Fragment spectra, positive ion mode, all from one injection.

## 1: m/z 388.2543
- 51.0271:124
- 89.0592:824 <C4H9O2+ (*CCOCCO)>
- 100.9726:112
- 133.0852:999 <C6H13O3+ (*CCOCCOCCO)>
- 141.1524:144
- 146.1745:119
- 177.1120:354 <C8H17O4+ (*CCOCCOCCOCCO)>
- 186.8538:124
- 200.1471:131
- 204.0757:144
- 240.1667:111
- 371.2243:135
Assignment: Likely Octaethylene glycol, OCCOCCOCCOCCOCCOCCOCCOCCO (C16H34O9, [M+NH4]+). Class: Organooxygen compounds. Retention 194 s.
Ranked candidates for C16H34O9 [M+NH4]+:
Octaethylene glycol, OCCOCCOCCOCCOCCOCCOCCOCCO 88%
something else 12%

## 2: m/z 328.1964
- 89.0592:235 <C4H9O2+>
- 103.0383:50 <C4H7O3+>
- 103.0746:42 <C5H11O2+>
- 117.0542:999 <C5H9O3+>
- 131.0693:41 <C6H11O3+>
- 133.0854:234 <C6H13O3+>
- 161.0808:95 <C7H13O4+>
- 177.1120:71 <C8H17O4+>
- 222.1109:43
- 250.1064:85
- 264.1225:99
- 268.1167:97
- 278.1010:77
- 282.1357:89
- 292.1160:126
- 292.1523:60
- 296.1124:213
- 300.1229:42
- 310.1259:354
- 310.1637:79
- 310.1993:62
- 311.1090:47
Assignment: Likely formula C13H26O8 ([M+NH4]+, ion C13H30NO8+). A better scan would help confirm this. Retention 204 s.

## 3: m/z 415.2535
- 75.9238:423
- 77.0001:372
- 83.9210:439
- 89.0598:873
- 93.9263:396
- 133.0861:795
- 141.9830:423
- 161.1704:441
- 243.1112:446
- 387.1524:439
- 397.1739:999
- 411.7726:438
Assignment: Ion formula probably C18H39O10+. Retention 208 s.

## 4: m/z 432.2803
- 87.0435:49 <C4H7O2+>
- 89.0591:841 <C4H9O2+ (*CCOCCO)>
- 107.0696:60 <C4H11O3+ (*OCCOCCO)>
- 131.0699:34
- 133.0853:999 <C6H13O3+ (*CCOCCOCCO)>
- 177.1115:234 <C8H17O4+ (*CCOCCOCCOCCO)>
- 415.2519:43 <C18H39O10+>
Assignment: Likely Nonaethylene glycol, OCCOCCOCCOCCOCCOCCOCCOCCOCCO (C18H38O10, [M+NH4]+). Retention 209 s.
Ranked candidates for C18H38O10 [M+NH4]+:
Nonaethylene glycol, OCCOCCOCCOCCOCCOCCOCCOCCOCCO 87%
something else 13%

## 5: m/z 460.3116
- 87.0438:50 <C4H7O2+>
- 89.0592:789 <C4H9O2+>
- 107.0698:68 <C4H11O3+>
- 131.0700:34
- 133.0855:999 <C6H13O3+>
- 134.0888:38
- 177.1116:266 <C8H17O4+>
- 221.1376:34
- 415.2516:82 <C18H39O10+>
Assignment: [M+NH4]+ of C20H42O10; best candidate, uncertain: PEG-10EO, CCOCCOCCOCCOCCOCCOCCOCCOCCOCCO. Class: Organooxygen compounds. Retention 209 s.
Ranked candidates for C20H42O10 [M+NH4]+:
PEG-10EO, CCOCCOCCOCCOCCOCCOCCOCCOCCOCCO 54%
something else 46%

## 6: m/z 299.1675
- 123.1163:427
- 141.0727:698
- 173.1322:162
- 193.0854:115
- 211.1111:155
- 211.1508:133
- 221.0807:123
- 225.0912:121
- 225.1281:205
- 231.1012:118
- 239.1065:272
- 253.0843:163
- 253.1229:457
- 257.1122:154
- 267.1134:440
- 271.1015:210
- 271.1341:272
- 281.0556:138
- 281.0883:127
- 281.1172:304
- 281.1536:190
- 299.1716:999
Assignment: Ion formula probably C16H27O3S+. A better scan would help confirm this. Retention 223 s.

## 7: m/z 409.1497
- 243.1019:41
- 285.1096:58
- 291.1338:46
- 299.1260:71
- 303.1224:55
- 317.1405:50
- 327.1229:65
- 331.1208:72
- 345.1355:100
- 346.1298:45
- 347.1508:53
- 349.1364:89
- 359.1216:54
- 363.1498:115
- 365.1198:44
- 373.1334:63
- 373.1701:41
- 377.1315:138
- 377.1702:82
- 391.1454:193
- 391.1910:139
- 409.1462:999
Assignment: Ion formula probably C20H25O9+. Retention 237 s.

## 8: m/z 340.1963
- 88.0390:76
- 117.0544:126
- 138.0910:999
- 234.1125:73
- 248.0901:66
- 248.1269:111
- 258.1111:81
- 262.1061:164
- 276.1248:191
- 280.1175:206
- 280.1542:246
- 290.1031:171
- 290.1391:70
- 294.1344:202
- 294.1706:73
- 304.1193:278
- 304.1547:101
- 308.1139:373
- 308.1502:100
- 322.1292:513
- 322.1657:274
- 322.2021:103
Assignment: Ion formula probably C14H30NO8+. A better scan would help confirm this. Retention 240 s.

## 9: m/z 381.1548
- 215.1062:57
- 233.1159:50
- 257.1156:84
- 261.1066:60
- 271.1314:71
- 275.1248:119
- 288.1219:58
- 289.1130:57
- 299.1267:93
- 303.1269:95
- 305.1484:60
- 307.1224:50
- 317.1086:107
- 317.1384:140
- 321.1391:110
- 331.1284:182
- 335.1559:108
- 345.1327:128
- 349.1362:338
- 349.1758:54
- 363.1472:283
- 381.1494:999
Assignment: Mass differences fit 2 H2O to 345.1327, CH2O2 + H2O to 317.1384. Retention 263 s.

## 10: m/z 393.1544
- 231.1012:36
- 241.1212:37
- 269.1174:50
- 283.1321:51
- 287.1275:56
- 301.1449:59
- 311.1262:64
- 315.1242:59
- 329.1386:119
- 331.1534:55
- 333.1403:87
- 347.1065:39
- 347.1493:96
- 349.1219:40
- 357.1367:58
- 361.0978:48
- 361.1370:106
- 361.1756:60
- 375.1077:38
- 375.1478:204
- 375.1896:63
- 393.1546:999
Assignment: The ion is C20H25O8+. A better scan would help confirm this. Retention 263 s.

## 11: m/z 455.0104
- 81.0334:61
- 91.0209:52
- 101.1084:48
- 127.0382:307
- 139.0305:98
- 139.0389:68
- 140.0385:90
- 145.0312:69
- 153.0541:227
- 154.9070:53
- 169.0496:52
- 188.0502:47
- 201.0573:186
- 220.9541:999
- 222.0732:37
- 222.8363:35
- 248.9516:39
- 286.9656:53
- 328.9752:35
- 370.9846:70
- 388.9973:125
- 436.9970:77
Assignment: Low-mass fragments fit 153.0541 C8H9O3+, 139.0389 C7H7O3+, 127.0382 C6H7O3+, 81.0334 C5H5O+. Retention 275 s.

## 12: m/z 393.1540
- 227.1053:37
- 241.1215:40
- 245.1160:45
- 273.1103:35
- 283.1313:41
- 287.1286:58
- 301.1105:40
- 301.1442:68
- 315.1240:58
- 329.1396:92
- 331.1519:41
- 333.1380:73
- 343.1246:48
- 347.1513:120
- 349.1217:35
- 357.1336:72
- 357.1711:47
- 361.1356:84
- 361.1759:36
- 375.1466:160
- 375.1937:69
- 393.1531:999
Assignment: The ion is C20H25O8+. A better scan would help confirm this. Retention 275 s.

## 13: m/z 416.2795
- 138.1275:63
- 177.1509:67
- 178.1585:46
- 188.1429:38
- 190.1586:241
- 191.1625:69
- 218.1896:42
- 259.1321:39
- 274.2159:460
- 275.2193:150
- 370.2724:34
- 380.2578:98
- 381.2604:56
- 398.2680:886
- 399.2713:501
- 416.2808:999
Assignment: Mass differences fit H2O to 398.2680, 2 H2O to 380.2578. Low-mass fragments fit 138.1275 C9H16N+. Retention 279 s.

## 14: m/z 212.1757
- 152.1430:85 <C10H18N+>
- 166.1222:39 <C10H16NO+>
- 170.1535:604 <C10H20NO+>
- 180.1015:41
- 192.0566:21
- 212.1752:999 <C11H22N3O+ (precursor)>
Assignment: Ion formula probably C11H22N3O+. Retention 280 s.

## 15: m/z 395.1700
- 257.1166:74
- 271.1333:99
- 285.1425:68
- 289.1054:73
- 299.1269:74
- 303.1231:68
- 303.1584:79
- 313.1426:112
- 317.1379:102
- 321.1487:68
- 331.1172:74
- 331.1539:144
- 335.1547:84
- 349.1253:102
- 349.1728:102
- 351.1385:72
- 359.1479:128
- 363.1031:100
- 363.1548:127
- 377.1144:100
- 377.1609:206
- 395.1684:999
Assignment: Likely formula C20H26O8 ([M+H]+, ion C20H27O8+). Retention 280 s.

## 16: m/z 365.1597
- 203.1059:50 <C13H15O2+>
- 217.0851:45 <C13H13O3+>
- 241.1217:53 <C16H17O2+>
- 245.1149:62
- 255.1384:56
- 259.0939:49
- 259.1315:98 <C16H19O3+>
- 269.1177:52
- 273.1089:58
- 273.1472:76 <C17H21O3+>
- 283.1314:74 <C18H19O3+>
- 287.1270:109 <C17H19O4+>
- 301.1064:46 <C17H17O5+>
- 301.1419:159 <C18H21O4+>
- 305.1403:84
- 311.1262:43 <C19H19O4+>
- 319.1537:145 <C18H23O5+>
- 329.1371:100 <C19H21O5+>
- 333.1404:91
- 347.1114:71
- 347.1503:232
- 365.1580:999 <C19H25O7+ (precursor)>
Assignment: Likely formula C19H24O7 ([M+H]+, ion C19H25O7+). Retention 282 s.

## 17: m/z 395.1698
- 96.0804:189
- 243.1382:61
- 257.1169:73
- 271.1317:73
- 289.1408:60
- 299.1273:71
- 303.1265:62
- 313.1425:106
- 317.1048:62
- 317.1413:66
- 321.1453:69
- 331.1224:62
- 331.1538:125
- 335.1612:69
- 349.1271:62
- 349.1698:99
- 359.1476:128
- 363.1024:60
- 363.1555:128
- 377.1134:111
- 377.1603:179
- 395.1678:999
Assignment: Likely formula C20H26O8 ([M+H]+, ion C20H27O8+). Retention 284 s.

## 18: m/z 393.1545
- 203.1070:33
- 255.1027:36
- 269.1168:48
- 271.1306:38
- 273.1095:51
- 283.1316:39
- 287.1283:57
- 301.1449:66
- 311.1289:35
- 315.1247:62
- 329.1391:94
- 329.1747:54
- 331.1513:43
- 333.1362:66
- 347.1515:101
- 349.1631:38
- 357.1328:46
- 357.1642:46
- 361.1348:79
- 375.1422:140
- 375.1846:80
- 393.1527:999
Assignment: Ion formula probably C20H25O8+. A better scan would help confirm this. Retention 289 s.

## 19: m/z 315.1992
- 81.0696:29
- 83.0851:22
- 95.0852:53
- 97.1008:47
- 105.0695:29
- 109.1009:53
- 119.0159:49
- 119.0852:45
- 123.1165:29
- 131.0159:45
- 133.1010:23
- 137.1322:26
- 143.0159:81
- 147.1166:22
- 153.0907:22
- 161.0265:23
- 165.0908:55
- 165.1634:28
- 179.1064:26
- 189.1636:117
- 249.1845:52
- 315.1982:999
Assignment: Formula candidates: C17H31O3S+ (100% of fragment height). Under C17H31O3S+: main product ions: 249.1845 C16H25O2+, 189.1636 C14H21+, 179.1064 C11H15O2+, 165.1634 C12H21+, 165.0908 C10H13O2+, 161.0265 C6H9O3S+, 153.0907 C9H13O2+, 147.1166 C11H15+, 143.0159 C6H7O2S+, 137.1322 C10H17+, 133.1010 C10H13+, 131.0159 C5H7O2S+, 123.1165 C9H15+, 119.0852 C9H11+, 119.0159 C4H7O2S+, 109.1009 C8H13+, 105.0695 C8H9+, 97.1008 C7H13+, 95.0852 C7H11+, 83.0851 C6H11+, 81.0696 C6H9+. Retention 307 s.

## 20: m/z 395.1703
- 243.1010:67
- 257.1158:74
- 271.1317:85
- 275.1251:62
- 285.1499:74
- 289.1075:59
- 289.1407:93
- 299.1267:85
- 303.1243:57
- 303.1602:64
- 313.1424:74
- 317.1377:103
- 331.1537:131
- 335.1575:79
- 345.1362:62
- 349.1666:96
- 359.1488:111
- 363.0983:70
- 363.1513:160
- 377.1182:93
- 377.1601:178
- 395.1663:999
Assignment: Likely formula C20H26O8 ([M+H]+, ion C20H27O8+). Retention 308 s.

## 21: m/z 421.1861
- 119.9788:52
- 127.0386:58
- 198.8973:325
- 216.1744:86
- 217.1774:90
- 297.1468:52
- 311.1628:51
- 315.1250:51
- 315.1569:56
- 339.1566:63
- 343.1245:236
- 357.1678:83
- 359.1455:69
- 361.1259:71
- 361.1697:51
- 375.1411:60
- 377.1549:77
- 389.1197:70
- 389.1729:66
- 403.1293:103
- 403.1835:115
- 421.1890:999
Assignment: Mass differences fit CH2O2 + H2O to 357.1678. Low-mass fragments fit 127.0386 C6H7O3+. Retention 308 s.

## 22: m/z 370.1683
- 67.0539:78 <C5H7+>
- 84.0440:527 <C4H6NO+>
- 85.0643:30
- 94.0647:108 <C6H8N+>
- 109.0644:98 <C7H9O+>
- 111.0259:32
- 116.0161:50 <C4H6NOS+>
- 118.0317:82 <C4H8NOS+>
- 127.0750:214 <C7H11O2+>
- 128.0524:999 <C6H10NS+>
- 129.0561:49
- 150.0910:38
- 167.0522:39
- 184.0787:158 <C9H14NOS+>
- 220.1329:38
- 254.1204:50 <C13H20NO2S+>
- 310.1465:66 <C16H24NO3S+>
- 370.1665:40 <C18H28NO5S+ (precursor)>
Assignment: Likely formula C18H27NO5S ([M+H]+, ion C18H28NO5S+). Retention 318 s.

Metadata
Source given for the study: environmental samples
Mass spectrometer: LTQ Orbitrap Elite
Sample: method: LC-MS/MS positive mode, LTQ Orbitrap Elite; material: seawater or river water; extract: PPL solid-phase extraction; setting: surf zone; latitude and longitude as deposited: 32.63 N, 117.14 W
Dataset: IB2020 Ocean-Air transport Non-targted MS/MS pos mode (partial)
